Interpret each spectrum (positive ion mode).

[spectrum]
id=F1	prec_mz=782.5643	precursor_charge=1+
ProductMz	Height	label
184.0564	13.0
599.5671	13.9
602.6140	5.3
620.8011	2.6
723.4899	100.0	C39H73NaO8P+
764.7603	2.3
Call: Likely the lipid PC 34:1 (C42H82NO8P, [M+Na]+). Retention 4662 s.

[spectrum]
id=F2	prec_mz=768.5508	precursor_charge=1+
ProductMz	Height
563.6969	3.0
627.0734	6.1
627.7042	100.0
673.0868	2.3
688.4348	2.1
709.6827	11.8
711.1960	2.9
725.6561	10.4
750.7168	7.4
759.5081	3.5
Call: Ion formula probably C43H79NO8P+. Much of the strong signal is not assigned to this ion. Retention 4659 s.

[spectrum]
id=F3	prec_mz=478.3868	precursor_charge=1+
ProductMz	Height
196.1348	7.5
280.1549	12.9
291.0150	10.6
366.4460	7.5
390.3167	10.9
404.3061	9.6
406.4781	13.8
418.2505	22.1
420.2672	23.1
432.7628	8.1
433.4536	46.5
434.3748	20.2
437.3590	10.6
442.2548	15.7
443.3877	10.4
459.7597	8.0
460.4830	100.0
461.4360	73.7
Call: Ion formula probably C29H52NO4+. Retention 4651 s.

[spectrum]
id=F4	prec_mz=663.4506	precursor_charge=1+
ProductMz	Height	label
439.2022	13.8	C26H32O4P+
495.2643	100.0	C30H40O4P+
551.3273	66.1	C34H48O4P+
607.3893	16.6	C38H56O4P+
Call: Likely Tris(2,4-di-tert-butylphenyl)phosphate, CC(C)(C)c1ccc(OP(=O)(Oc2ccc(C(C)(C)C)cc2C(C)(C)C)Oc2ccc(C(C)(C)C)cc2C(C)(C)C)c(C(C)(C)C)c1 (C42H63O4P, [M+H]+). Class: Organic phosphoric acids and derivatives. Retention 4641 s.
Structure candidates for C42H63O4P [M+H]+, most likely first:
  Tris(2,4-di-tert-butylphenyl)phosphate, CC(C)(C)c1ccc(OP(=O)(Oc2ccc(C(C)(C)C)cc2C(C)(C)C)Oc2ccc(C(C)(C)C)cc2C(C)(C)C)c(C(C)(C)C)c1 (0.80)
  tris(3,5-ditert-butylphenyl) phosphate, CC(C)(C)c1cc(OP(=O)(Oc2cc(C(C)(C)C)cc(C(C)(C)C)c2)Oc2cc(C(C)(C)C)cc(C(C)(C)C)c2)cc(C(C)(C)C)c1 (0.04)
  other (0.16)

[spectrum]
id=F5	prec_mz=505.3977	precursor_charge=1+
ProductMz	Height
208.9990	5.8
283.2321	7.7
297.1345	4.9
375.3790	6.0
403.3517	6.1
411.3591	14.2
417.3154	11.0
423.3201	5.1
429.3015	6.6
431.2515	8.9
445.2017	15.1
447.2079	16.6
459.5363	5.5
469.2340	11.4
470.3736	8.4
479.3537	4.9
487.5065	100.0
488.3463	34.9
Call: Ion formula probably C30H53N2O4+. A better scan would help confirm this. Much of the strong signal is not assigned to this ion. Retention 4667 s.

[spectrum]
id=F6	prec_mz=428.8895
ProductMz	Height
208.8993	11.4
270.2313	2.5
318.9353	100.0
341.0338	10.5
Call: Ion formula C9H16Cl6O4P+; adduct and structure open. A better scan would help confirm this. Much of the strong signal is not assigned to this ion. Retention 4669 s.

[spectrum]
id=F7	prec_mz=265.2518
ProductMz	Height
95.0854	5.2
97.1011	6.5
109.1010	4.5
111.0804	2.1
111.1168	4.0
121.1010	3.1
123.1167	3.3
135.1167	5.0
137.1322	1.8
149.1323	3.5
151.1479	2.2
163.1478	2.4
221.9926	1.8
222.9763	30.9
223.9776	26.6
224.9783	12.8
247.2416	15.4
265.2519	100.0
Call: Ion formula C18H33O+; adduct and structure open. Retention 4657 s.

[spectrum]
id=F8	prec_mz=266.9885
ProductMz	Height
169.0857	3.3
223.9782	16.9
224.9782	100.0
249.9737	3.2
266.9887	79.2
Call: Likely inorganic or metal-containing ion. Retention 4667 s.

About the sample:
Species: Mus musculus
MS platform: LTQ Orbitrap Velos
Study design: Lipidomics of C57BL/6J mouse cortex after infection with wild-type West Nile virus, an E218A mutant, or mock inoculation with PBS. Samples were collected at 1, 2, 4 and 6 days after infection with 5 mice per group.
Strain: C57BL/6J
Treatment: wild-type West Nile virus
Method: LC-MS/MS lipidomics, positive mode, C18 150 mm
Extract: MPLEx chloroform/methanol, lipid phase
Time: 6 days
Material: brain cortex
Dataset: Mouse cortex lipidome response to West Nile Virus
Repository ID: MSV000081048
